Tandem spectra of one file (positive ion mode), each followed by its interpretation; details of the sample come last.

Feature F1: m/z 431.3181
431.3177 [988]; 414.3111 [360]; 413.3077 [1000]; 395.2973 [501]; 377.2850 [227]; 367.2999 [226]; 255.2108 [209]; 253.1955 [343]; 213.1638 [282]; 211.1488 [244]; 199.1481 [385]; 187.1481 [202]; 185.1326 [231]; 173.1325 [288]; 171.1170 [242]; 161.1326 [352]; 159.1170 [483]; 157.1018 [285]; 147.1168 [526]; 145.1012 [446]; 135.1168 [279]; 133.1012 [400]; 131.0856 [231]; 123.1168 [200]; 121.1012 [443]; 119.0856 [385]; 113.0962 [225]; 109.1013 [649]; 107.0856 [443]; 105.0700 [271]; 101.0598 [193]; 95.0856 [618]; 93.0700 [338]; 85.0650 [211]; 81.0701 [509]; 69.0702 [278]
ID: Composition C27H43O4+; not identified further. This scan alone may not settle the call. Retention 214 s.
Annotated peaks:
69.0702 C5H9+
81.0701 C6H9+
85.0650 C5H9O+
93.0700 C7H9+
95.0856 C7H11+
101.0598 C5H9O2+
105.0700 C8H9+
107.0856 C8H11+
109.1013 C8H13+
113.0962 C7H13O+
119.0856 C9H11+
123.1168 C9H15+
131.0856 C10H11+
133.1012 C10H13+
135.1168 C10H15+
145.1012 C11H13+
147.1168 C11H15+
157.1018 C12H13+
159.1170 C12H15+
161.1326 C12H17+
171.1170 C13H15+
173.1325 C13H17+
185.1326 C14H17+
187.1481 C14H19+
199.1481 C15H19+
211.1488 C16H19+
213.1638 C16H21+
253.1955 C19H25+
255.2108 C19H27+
367.2999 C26H39O+
377.2850 C27H37O+
395.2973 C27H39O2+
413.3077 C27H41O3+
431.3177 C27H43O4+ (precursor)

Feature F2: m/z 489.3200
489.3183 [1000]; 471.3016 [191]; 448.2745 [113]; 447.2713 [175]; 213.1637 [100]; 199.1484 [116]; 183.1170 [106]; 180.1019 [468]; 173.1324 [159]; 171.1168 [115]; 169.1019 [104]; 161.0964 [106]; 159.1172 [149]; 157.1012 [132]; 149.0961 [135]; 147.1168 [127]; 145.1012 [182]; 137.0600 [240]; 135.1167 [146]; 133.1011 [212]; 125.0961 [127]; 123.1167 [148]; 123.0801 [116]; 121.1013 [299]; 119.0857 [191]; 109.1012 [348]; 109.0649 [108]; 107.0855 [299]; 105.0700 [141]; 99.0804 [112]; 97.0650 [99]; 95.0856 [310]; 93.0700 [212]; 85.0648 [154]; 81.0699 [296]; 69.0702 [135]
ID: Ion C27H46NaO6+, likely [M+Na]+ of C27H46O6; structure open. Retention 210 s.
Annotated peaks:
69.0702 C5H9+
81.0699 C6H9+
85.0648 C5H9O+
93.0700 C7H9+
95.0856 C7H11+
97.0650 C6H9O+
99.0804 C6H11O+
105.0700 C8H9+
107.0855 C8H11+
109.0649 C7H9O+
109.1012 C8H13+
119.0857 C9H11+
123.0801 C8H11O+
123.1167 C9H15+
125.0961 C8H13O+
133.1011 C10H13+
135.1167 C10H15+
137.0600 C8H9O2+
145.1012 C11H13+
147.1168 C11H15+
149.0961 C10H13O+
157.1012 C12H13+
159.1172 C12H15+
161.0964 C11H13O+
169.1019 C13H13+
171.1168 C13H15+
173.1324 C13H17+
183.1170 C14H15+
199.1484 C15H19+
213.1637 C16H21+
447.2713 C24H40NaO6+
489.3183 C27H46NaO6+ (precursor)

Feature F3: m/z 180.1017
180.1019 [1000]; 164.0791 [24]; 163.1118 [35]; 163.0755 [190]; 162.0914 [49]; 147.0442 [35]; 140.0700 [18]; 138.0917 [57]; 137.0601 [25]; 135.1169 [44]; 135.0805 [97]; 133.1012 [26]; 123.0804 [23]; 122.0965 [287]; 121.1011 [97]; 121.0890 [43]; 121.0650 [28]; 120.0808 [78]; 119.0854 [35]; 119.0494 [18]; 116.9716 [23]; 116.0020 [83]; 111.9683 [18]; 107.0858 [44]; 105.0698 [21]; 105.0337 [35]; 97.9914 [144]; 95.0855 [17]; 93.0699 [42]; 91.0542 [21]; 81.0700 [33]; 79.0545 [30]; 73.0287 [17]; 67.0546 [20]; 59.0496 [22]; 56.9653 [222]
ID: Ion C10H14NO2+, likely [M+H]+ of C10H13NO2; structure open. Retention 213 s.
Annotated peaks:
59.0496 C3H7O+
67.0546 C5H7+
73.0287 C3H5O2+
79.0545 C6H7+
81.0700 C6H9+
91.0542 C7H7+
93.0699 C7H9+
95.0855 C7H11+
105.0337 C7H5O+
105.0698 C8H9+
107.0858 C8H11+
119.0494 C8H7O+
119.0854 C9H11+
120.0808 C8H10N+
121.0650 C8H9O+
122.0965 C8H12N+
123.0804 C8H11O+
135.0805 C9H11O+
137.0601 C8H9O2+
138.0917 C8H12NO+
140.0700 C7H10NO2+
162.0914 C10H12NO+
163.0755 C10H11O2+
180.1019 C10H14NO2+ (precursor)

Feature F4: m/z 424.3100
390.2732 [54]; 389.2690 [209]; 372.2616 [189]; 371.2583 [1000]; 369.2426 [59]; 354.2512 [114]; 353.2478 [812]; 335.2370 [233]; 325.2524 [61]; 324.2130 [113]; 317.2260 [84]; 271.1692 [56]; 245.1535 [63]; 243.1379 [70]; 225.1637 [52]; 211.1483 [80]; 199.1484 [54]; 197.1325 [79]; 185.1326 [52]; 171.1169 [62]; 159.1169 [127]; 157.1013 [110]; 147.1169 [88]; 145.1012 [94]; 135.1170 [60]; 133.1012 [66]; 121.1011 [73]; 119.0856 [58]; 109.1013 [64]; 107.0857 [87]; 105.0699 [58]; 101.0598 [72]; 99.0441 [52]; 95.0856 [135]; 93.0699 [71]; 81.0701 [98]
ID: Low-mass fragments fit 171.1169 C13H15+, 159.1169 C12H15+, 157.1013 C12H13+, 147.1169 C11H15+, 145.1012 C11H13+, 135.1170 C10H15+, 133.1012 C10H13+, 119.0856 C9H11+, 109.1013 C8H13+, 107.0857 C8H11+, 105.0699 C8H9+, 95.0856 C7H11+, 93.0699 C7H9+, 81.0701 C6H9+. Retention 219 s.

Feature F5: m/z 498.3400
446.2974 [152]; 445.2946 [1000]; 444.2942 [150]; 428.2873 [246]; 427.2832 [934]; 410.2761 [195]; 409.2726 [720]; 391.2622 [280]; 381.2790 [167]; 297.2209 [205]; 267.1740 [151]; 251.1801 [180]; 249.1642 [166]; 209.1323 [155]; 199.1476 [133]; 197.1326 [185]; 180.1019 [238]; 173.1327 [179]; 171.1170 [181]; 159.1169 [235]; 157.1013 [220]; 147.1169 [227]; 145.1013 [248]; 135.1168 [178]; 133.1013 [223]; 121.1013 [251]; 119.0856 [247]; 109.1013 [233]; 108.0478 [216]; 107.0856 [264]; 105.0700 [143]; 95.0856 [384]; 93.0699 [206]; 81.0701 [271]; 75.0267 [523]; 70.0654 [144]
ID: Ion formula probably C27H48NO7+. Another ion of the same compound would help confirm this. Retention 218 s.
Annotated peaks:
70.0654 C4H8N+
81.0701 C6H9+
93.0699 C7H9+
95.0856 C7H11+
105.0700 C8H9+
107.0856 C8H11+
109.1013 C8H13+
119.0856 C9H11+
133.1013 C10H13+
135.1168 C10H15+
145.1013 C11H13+
147.1169 C11H15+
157.1013 C12H13+
159.1169 C12H15+
171.1170 C13H15+
173.1327 C13H17+
180.1019 C10H14NO2+
197.1326 C15H17+
199.1476 C15H19+
209.1323 C16H17+
249.1642 C19H21+
251.1801 C19H23+
267.1740 C19H23O+
381.2790 C26H37O2+
409.2726 C27H37O3+
427.2832 C27H39O4+
444.2942 C23H42NO7+
445.2946 C27H41O5+

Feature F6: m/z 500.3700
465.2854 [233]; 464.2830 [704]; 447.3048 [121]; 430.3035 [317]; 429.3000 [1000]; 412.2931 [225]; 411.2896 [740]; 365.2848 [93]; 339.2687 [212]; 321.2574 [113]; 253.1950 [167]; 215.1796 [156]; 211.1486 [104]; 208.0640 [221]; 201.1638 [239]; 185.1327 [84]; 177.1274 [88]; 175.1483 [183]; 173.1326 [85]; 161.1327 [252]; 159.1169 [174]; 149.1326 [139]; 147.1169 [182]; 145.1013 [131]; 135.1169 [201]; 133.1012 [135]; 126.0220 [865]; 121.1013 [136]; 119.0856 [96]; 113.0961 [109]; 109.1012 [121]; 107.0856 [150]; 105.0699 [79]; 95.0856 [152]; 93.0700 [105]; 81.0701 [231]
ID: Low-mass fragments fit 173.1326 C13H17+, 161.1327 C12H17+, 159.1169 C12H15+, 149.1326 C11H17+, 147.1169 C11H15+, 145.1013 C11H13+, 135.1169 C10H15+, 133.1012 C10H13+, 119.0856 C9H11+, 109.1012 C8H13+, 107.0856 C8H11+, 105.0699 C8H9+, 95.0856 C7H11+, 93.0700 C7H9+, 81.0701 C6H9+. Retention 212 s.

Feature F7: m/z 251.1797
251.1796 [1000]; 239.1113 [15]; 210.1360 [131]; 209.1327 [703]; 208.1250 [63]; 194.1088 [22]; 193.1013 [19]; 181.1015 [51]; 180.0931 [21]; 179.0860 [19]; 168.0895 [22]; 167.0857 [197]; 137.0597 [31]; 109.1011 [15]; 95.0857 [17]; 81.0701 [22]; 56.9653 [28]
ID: Composition C19H23+; not identified further. This scan alone may not settle the call. Retention 212 s.
Annotated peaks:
167.0857 C13H11+
181.1015 C14H13+
209.1327 C16H17+
251.1796 C19H23+ (precursor)

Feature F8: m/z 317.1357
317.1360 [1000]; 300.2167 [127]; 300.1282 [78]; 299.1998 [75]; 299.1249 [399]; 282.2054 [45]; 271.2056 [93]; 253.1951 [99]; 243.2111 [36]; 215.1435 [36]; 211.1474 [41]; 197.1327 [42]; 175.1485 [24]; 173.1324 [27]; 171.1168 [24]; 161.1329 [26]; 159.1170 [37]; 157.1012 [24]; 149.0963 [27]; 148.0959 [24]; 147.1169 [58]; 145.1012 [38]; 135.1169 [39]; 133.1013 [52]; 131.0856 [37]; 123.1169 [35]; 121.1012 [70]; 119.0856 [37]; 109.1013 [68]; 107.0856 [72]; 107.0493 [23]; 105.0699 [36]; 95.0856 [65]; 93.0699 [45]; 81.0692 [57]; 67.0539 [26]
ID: Ion C16H22NaO5+, likely [M+Na]+ of C16H22O5; structure open. Retention 215 s.
Annotated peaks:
67.0539 C5H7+
81.0692 C6H9+
93.0699 C7H9+
95.0856 C7H11+
105.0699 C8H9+
107.0493 C7H7O+
107.0856 C8H11+
109.1013 C8H13+
119.0856 C9H11+
123.1169 C9H15+
131.0856 C10H11+
133.1013 C10H13+
135.1169 C10H15+
145.1012 C11H13+
147.1169 C11H15+
149.0963 C10H13O+
157.1012 C12H13+
159.1170 C12H15+
161.1329 C12H17+
171.1168 C13H15+
173.1324 C13H17+
175.1485 C13H19+
197.1327 C15H17+
215.1435 C15H19O+
299.1249 C16H20NaO4+
317.1360 C16H22NaO5+ (precursor)

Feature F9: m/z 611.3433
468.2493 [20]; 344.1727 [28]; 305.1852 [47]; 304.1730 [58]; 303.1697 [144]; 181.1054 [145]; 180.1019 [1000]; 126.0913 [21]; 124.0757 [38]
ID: Ion formula probably C33H47N4O7+. Likely class: Tetrapyrroles and derivatives. Retention 217 s.
Annotated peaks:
180.1019 C10H14NO2+
303.1697 C17H23N2O3+
305.1852 C17H25N2O3+

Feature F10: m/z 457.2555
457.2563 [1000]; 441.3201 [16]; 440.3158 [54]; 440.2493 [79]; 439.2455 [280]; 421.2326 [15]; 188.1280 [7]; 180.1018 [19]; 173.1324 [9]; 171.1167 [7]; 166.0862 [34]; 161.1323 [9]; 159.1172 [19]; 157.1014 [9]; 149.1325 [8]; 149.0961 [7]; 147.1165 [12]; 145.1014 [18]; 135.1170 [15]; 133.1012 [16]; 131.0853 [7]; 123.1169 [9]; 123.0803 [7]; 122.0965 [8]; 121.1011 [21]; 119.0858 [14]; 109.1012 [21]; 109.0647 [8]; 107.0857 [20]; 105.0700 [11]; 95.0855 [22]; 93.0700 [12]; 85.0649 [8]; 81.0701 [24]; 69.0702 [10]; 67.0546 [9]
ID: Ion C25H38NaO6+, likely [M+Na]+ of C25H38O6; structure open. Retention 216 s.
Annotated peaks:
81.0701 C6H9+
93.0700 C7H9+
95.0855 C7H11+
105.0700 C8H9+
107.0857 C8H11+
109.1012 C8H13+
119.0858 C9H11+
133.1012 C10H13+
135.1170 C10H15+
145.1014 C11H13+
147.1165 C11H15+
159.1172 C12H15+
439.2455 C25H36NaO5+
457.2563 C25H38NaO6+ (precursor)

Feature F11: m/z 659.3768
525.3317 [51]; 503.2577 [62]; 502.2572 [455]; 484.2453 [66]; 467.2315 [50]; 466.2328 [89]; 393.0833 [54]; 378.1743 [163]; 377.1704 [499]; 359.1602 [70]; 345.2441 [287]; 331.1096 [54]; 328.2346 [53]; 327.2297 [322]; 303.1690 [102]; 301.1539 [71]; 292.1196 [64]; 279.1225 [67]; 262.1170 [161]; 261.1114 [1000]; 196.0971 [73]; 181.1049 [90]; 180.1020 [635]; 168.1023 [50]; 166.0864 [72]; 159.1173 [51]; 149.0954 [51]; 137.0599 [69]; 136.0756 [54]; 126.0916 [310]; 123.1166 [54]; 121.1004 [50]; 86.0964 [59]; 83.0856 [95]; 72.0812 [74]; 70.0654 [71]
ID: Low-mass fragments fit 159.1173 C12H15+, 123.1166 C9H15+, 86.0964 C5H12N+, 83.0856 C6H11+, 72.0812 C4H10N+, 70.0654 C4H8N+. Retention 216 s.

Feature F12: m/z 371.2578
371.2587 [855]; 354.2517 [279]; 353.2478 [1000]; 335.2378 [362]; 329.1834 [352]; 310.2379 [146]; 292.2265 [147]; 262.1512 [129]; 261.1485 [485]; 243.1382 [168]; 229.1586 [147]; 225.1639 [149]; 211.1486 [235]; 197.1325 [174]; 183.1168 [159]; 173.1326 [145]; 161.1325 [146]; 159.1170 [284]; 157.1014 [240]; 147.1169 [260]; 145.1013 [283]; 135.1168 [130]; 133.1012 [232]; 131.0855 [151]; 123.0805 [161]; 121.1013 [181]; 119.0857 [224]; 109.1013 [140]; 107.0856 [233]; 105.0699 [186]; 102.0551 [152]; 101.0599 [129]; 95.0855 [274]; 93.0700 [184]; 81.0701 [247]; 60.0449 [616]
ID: Ion C24H35O3+, likely [M+H-2H2O]+ of C24H38O5; structure open. Retention 212 s.
Possible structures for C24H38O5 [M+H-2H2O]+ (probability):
7-Ketodeoxycholic acid, CC(CCC(=O)O)C1CCC2C3C(=O)CC4CC(O)CCC4(C)C3CC(O)C12C: 25%
3alpha,12beta-Dihydroxy-11-oxo-5beta-cholan-24-oic Acid, CC(CCC(=O)O)C1CCC2C3CCC4CC(O)CCC4(C)C3C(=O)C(O)C12C: 5%
other: 70%
Annotated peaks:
81.0701 C6H9+
93.0700 C7H9+
95.0855 C7H11+
101.0599 C5H9O2+
105.0699 C8H9+
107.0856 C8H11+
109.1013 C8H13+
119.0857 C9H11+
123.0805 C8H11O+
131.0855 C10H11+
133.1012 C10H13+
135.1168 C10H15+
145.1013 C11H13+
147.1169 C11H15+
157.1014 C12H13+
159.1170 C12H15+
161.1325 C12H17+
173.1326 C13H17+
183.1168 C14H15+
197.1325 C15H17+
211.1486 C16H19+
225.1639 C17H21+
229.1586 C16H21O+
243.1382 C16H19O2+
261.1485 C16H21O3+
335.2378 C24H31O+
353.2478 C24H33O2+
371.2587 C24H35O3+ (precursor)

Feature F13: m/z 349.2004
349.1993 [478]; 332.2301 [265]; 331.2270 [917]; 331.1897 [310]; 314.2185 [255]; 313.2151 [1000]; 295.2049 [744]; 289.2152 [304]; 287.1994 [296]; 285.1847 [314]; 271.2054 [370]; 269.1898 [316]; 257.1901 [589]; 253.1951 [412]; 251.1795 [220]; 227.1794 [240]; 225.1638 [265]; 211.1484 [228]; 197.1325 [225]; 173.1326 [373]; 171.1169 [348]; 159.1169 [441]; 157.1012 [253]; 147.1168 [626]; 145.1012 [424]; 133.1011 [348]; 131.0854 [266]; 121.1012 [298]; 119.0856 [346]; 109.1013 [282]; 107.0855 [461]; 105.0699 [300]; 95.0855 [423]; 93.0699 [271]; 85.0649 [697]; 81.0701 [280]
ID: Ion formula probably C20H29O5+. Retention 219 s.
Annotated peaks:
81.0701 C6H9+
85.0649 C5H9O+
93.0699 C7H9+
95.0855 C7H11+
105.0699 C8H9+
107.0855 C8H11+
109.1013 C8H13+
119.0856 C9H11+
131.0854 C10H11+
133.1011 C10H13+
145.1012 C11H13+
147.1168 C11H15+
157.1012 C12H13+
159.1169 C12H15+
171.1169 C13H15+
173.1326 C13H17+
197.1325 C15H17+
211.1484 C16H19+
225.1638 C17H21+
227.1794 C17H23+
251.1795 C19H23+
253.1951 C19H25+
257.1901 C18H25O+
269.1898 C19H25O+
271.2054 C19H27O+
285.1847 C19H25O2+
287.1994 C19H27O2+
331.1897 C20H27O4+
349.1993 C20H29O5+ (precursor)

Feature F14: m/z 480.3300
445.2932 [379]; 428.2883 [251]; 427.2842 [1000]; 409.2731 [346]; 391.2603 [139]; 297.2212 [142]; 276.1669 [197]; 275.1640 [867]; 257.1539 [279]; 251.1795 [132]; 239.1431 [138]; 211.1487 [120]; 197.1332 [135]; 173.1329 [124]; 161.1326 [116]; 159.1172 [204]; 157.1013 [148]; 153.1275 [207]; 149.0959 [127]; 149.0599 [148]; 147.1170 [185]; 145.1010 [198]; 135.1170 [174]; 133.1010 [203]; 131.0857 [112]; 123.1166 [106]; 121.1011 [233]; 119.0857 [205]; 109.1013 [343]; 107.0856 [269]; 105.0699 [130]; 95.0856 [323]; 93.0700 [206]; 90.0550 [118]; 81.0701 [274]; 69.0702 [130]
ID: Ion formula probably C27H46NO6+. Another ion of the same compound would help confirm this. Retention 219 s.
Annotated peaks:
69.0702 C5H9+
81.0701 C6H9+
93.0700 C7H9+
95.0856 C7H11+
105.0699 C8H9+
107.0856 C8H11+
109.1013 C8H13+
119.0857 C9H11+
123.1166 C9H15+
131.0857 C10H11+
133.1010 C10H13+
135.1170 C10H15+
145.1010 C11H13+
147.1170 C11H15+
149.0599 C9H9O2+
149.0959 C10H13O+
153.1275 C10H17O+
157.1013 C12H13+
159.1172 C12H15+
161.1326 C12H17+
173.1329 C13H17+
197.1332 C15H17+
211.1487 C16H19+
239.1431 C17H19O+
251.1795 C19H23+
257.1539 C17H21O2+
275.1640 C17H23O3+
409.2731 C27H37O3+
427.2842 C27H39O4+
445.2932 C27H41O5+

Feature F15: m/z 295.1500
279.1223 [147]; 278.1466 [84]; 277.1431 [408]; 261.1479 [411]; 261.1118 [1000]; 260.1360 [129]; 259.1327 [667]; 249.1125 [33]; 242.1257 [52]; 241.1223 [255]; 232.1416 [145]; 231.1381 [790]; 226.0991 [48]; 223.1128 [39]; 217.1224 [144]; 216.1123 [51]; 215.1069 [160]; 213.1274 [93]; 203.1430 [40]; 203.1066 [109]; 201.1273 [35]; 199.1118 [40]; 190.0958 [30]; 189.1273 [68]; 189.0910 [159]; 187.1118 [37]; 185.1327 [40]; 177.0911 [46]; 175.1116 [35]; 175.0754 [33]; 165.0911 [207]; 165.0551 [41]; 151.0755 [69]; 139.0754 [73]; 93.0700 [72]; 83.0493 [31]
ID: Ion formula probably C11H23N2O7+. This spectrum alone may not be enough to confirm it. Much of the strong signal is not assigned to this ion. Retention 215 s.

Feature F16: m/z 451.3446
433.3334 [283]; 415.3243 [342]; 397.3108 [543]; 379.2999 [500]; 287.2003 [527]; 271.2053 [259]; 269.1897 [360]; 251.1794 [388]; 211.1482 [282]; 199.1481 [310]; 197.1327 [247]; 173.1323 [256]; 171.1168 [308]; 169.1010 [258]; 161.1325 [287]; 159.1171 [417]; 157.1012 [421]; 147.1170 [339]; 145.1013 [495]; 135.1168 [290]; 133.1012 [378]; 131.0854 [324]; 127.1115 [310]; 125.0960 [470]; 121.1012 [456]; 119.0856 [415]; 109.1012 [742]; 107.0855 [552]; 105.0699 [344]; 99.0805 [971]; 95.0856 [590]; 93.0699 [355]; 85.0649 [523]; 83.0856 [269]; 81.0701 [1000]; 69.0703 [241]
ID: Ion formula probably C27H47O5+. This scan alone may not settle the call. Retention 218 s.
Annotated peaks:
69.0703 C5H9+
81.0701 C6H9+
83.0856 C6H11+
85.0649 C5H9O+
93.0699 C7H9+
95.0856 C7H11+
99.0805 C6H11O+
105.0699 C8H9+
107.0855 C8H11+
109.1012 C8H13+
119.0856 C9H11+
125.0960 C8H13O+
127.1115 C8H15O+
131.0854 C10H11+
133.1012 C10H13+
135.1168 C10H15+
145.1013 C11H13+
147.1170 C11H15+
157.1012 C12H13+
159.1171 C12H15+
161.1325 C12H17+
169.1010 C13H13+
171.1168 C13H15+
173.1323 C13H17+
197.1327 C15H17+
199.1481 C15H19+
211.1482 C16H19+
379.2999 C27H39O+
397.3108 C27H41O2+
433.3334 C27H45O4+

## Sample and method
Species: Rattus norvegicus
Acquired on: Q Exactive
Sample metadata: material: feces
Data set: ONR RatStudy
Keywords: Sleep Deprivation
